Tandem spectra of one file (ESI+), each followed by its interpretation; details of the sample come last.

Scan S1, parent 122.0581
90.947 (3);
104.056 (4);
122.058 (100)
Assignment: Ion formula probably C5H9NNaO+. Another ion of the same compound would help confirm this. RT = 0.5 min

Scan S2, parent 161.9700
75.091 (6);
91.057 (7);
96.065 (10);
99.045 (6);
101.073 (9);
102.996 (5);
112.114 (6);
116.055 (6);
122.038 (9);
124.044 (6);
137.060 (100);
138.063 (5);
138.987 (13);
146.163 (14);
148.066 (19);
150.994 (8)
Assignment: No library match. No confident formula. RT = 0.5 min

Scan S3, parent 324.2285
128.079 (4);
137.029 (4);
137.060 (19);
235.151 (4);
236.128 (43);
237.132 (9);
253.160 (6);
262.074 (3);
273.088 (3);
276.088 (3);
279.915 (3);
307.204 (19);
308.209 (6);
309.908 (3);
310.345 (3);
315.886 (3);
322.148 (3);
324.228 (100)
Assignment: Likely formula C17H29N3O3 ([M+H]+, ion C17H30N3O3+). (p = 0.73). RT = 0.5 min.
Peak formulas, by exact mass: 137.060 C8H9O2+; 236.128 C13H18NO3+ (loss of C4H12N2); 324.228 C17H30N3O3+ precursor

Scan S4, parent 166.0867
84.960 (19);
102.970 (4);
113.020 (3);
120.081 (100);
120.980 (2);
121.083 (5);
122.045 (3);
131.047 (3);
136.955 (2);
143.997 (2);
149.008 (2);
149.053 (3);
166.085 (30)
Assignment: Likely Phenylalanine, NC(Cc1ccccc1)C(=O)O (C9H11NO2, [M+H]+). Likely class: Carboxylic acids and derivatives. A better scan would help confirm this. (p = 0.88). RT = 0.6 min.
Peak formulas, by exact mass: 120.081 C8H10N+ phenylalanine immonium; 166.085 C9H12NO2+ precursor
Possible structures for C9H11NO2 [M+H]+ (probability): 88% Phenylalanine, NC(Cc1ccccc1)C(=O)O; 12% other

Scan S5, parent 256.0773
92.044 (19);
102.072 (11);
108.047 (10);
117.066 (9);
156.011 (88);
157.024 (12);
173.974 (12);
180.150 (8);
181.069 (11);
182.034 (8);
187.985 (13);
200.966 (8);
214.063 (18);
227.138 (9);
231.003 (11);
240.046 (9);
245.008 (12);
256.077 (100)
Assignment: Ion formula probably C10H14N3O3S+. A better scan would help confirm this. (p = 0.67). RT = 0.7 min.
Peak formulas, by exact mass: 108.047 C3H10NOS+; 117.066 C4H9N2O2+; 156.011 C6H6NO2S+; 256.077 C10H14N3O3S+ precursor
Possible structures for C10H13N3O3S [M+H]+ (probability): 6% 4-amino-N-(5-oxopyrrolidin-3-yl)benzenesulfonamide, Nc1ccc(S(=O)(=O)NC2CNC(=O)C2)cc1; 5% N'-(4-aminophenyl)sulfonyl-3-oxobutanimidamide, CC(=O)CC(N)=NS(=O)(=O)c1ccc(N)cc1; 3% 4-amino-N-(5-methyl-2H-1,3-oxazol-3-yl)benzenesulfonamide, CC1=CN(NS(=O)(=O)c2ccc(N)cc2)CO1; 86% other

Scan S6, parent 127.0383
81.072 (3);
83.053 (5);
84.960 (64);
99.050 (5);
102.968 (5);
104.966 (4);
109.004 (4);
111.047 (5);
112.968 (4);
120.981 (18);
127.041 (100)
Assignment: Reads as inorganic or metal-containing ion. (p = 0.80). RT = 0.8 min

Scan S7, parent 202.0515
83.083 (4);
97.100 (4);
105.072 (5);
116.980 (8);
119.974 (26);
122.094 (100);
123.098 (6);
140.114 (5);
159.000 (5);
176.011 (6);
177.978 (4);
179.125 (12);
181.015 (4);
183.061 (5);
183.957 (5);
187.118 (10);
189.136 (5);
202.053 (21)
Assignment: Likely Cyclamate, O=S(=O)(O)NC1CCCCC1 (C6H13NO3S, [M+Na]+). Likely class: Organic sulfuric acids and derivatives. A better scan would help confirm this. (p = 0.86). RT = 0.8 min.
Peak formulas, by exact mass: 122.094 C6H13NNa+ (loss of SO3); 202.053 C6H13NNaO3S+ precursor
Possible structures for C6H13NO3S [M+Na]+ (probability): 86% Cyclamate, O=S(=O)(O)NC1CCCCC1; 14% other

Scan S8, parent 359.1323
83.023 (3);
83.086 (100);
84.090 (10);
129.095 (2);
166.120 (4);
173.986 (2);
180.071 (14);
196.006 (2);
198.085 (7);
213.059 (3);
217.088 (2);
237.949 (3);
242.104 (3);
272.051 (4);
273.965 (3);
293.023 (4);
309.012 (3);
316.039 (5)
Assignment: Ion formula probably C12H27N2O6S2+. Another ion of the same compound would help confirm this. (p = 0.51). RT = 0.8 min.
Peak formulas, by exact mass: 83.086 C6H11+

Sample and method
Organism or sample type: Homo sapiens
Instrument: impact
Preparation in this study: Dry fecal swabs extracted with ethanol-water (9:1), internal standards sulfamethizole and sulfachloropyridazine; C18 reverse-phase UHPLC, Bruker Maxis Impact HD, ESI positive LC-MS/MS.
Run details: extract: ethanol-water (9:1); material: feces; clinical group: healthy; time: day 24; method: C18 reverse phase, ESI positive, Maxis Impact HD
Title: Malawi Legume Study
Accession: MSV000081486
